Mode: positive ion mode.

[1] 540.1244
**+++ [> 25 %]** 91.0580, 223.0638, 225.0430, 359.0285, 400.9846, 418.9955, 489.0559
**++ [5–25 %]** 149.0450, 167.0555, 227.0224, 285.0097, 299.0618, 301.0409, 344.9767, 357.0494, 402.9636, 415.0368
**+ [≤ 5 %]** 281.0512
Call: Reads as siloxane background ion. Estimated probability 0.95. RT 9.0 min.

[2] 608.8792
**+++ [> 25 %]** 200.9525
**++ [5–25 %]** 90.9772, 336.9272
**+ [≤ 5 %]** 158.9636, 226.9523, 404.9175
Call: Reads as inorganic or metal-containing ion. Estimated probability 0.80. RT 8.8 min.

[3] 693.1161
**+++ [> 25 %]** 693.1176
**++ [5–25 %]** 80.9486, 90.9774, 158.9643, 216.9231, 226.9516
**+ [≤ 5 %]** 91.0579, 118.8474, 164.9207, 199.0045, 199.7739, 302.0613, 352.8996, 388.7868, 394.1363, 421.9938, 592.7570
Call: Reads as inorganic or metal-containing ion. Estimated probability 0.80. RT 10.7 min.

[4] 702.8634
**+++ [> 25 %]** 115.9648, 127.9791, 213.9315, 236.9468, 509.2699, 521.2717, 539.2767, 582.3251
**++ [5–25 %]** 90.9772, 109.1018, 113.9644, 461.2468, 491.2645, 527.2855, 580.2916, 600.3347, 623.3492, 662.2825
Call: Fragments with one fitting formula: 109.1018 C8H13+. RT 14.1 min.

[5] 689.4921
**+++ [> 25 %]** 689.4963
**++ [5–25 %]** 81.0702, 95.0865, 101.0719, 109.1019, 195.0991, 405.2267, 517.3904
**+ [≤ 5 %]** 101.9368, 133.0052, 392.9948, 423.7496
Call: Fragments with one fitting formula: 109.1019 C8H13+, 101.0719 C4H9N2O+, 95.0865 C7H11+, 81.0702 C6H9+. RT 12.0 min.

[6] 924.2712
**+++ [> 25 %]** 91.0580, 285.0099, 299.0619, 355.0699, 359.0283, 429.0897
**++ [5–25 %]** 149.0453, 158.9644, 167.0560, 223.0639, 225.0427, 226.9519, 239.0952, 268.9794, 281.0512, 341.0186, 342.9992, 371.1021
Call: Reads as siloxane background ion. Estimated probability 0.95. RT 13.5 min.

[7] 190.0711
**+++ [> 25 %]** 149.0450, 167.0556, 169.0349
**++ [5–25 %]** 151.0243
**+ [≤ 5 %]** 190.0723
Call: Reads as siloxane background ion. Estimated probability 0.95. RT 7.9 min.

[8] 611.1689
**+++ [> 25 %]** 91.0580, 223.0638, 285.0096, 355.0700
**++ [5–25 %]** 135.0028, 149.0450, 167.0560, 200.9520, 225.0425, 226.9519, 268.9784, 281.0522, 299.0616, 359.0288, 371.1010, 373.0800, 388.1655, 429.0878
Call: Reads as siloxane background ion. Estimated probability 0.95. RT 10.1 min.

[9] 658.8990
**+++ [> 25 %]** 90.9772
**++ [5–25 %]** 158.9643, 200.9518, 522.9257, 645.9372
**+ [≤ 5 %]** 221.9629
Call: Reads as inorganic or metal-containing ion. Estimated probability 0.65. RT 10.6 min.

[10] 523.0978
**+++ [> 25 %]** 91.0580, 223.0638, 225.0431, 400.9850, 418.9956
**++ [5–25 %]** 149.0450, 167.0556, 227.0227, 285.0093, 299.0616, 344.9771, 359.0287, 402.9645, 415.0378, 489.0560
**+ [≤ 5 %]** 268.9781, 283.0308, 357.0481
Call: Reads as siloxane background ion. Estimated probability 0.95. RT 9.0 min.

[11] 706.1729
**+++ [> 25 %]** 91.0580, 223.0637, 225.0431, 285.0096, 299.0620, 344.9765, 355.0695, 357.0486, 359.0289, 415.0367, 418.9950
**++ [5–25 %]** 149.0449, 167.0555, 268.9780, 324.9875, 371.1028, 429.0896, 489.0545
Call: Reads as siloxane background ion. Estimated probability 0.95. RT 8.4 min.

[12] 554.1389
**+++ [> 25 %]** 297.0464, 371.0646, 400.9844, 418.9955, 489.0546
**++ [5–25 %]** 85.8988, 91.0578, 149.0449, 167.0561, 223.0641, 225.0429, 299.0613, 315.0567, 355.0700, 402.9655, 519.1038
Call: Reads as siloxane background ion. Estimated probability 0.95. RT 10.2 min.

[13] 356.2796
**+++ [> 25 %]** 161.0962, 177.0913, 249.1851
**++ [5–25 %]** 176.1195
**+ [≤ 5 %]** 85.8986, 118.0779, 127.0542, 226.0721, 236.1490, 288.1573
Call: [M+NH4]+ of C20H34O4; best candidate, uncertain: 1,4-bis(2-tert-butylperoxypropan-2-yl)benzene, CC(C)(C)OOC(C)(C)c1ccc(C(C)(C)OOC(C)(C)C)cc1. Estimated probability 0.56. RT 9.7 min.
Assigned peaks: 161.0962 C11H13O+ loss of C9H25NO3; 176.1195 C12H16O+•; 177.0913 C11H13O2+ loss of C9H25NO2
Structure candidates for C20H34O4 [M+NH4]+, most likely first: 1,4-bis(2-tert-butylperoxypropan-2-yl)benzene, CC(C)(C)OOC(C)(C)c1ccc(C(C)(C)OOC(C)(C)C)cc1: 0.56; something else: 0.44

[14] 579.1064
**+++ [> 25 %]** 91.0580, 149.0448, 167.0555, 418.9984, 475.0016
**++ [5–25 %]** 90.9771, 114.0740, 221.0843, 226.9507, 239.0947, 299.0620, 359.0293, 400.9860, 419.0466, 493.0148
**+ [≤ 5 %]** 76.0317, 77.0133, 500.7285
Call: Reads as siloxane background ion. Estimated probability 0.95. RT 9.6 min.

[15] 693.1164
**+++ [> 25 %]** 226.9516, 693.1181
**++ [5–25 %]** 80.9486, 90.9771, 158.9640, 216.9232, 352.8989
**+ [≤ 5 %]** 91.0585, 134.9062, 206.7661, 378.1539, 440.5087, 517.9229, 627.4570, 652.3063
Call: Reads as inorganic or metal-containing ion. Estimated probability 0.80. RT 10.3 min.

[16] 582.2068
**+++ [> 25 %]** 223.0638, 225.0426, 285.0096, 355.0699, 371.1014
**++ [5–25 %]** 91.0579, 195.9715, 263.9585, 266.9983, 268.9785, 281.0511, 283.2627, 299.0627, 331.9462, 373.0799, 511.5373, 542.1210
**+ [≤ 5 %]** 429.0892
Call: Reads as siloxane background ion. Estimated probability 0.95. RT 9.1 min.

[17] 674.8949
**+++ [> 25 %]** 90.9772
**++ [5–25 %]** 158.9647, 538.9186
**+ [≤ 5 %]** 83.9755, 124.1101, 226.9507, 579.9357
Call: Reads as inorganic or metal-containing ion. Estimated probability 0.65. RT 11.0 min.

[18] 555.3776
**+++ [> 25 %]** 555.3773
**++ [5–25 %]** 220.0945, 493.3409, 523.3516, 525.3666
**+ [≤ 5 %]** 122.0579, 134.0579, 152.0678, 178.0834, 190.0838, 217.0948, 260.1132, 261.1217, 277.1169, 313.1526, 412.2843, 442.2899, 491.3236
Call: Neutral losses: CH2O to 525.3666, CH4O to 523.3516. RT 8.0 min.

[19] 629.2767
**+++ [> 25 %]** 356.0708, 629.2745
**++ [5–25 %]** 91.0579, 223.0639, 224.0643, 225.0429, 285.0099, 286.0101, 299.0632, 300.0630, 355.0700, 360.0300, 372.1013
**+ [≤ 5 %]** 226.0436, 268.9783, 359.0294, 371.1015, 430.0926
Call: Reads as siloxane background ion. Estimated probability 0.95. RT 10.2 min.

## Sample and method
Organism: Stachytarpheta cayennensis
Instrument: Q Exactive
Sample: material: plant; method: C18 reverse phase, positive mode, Q Exactive; extract: methanol-water (4:1); latitude and longitude as deposited: 21.64 N, 158.07 W
Data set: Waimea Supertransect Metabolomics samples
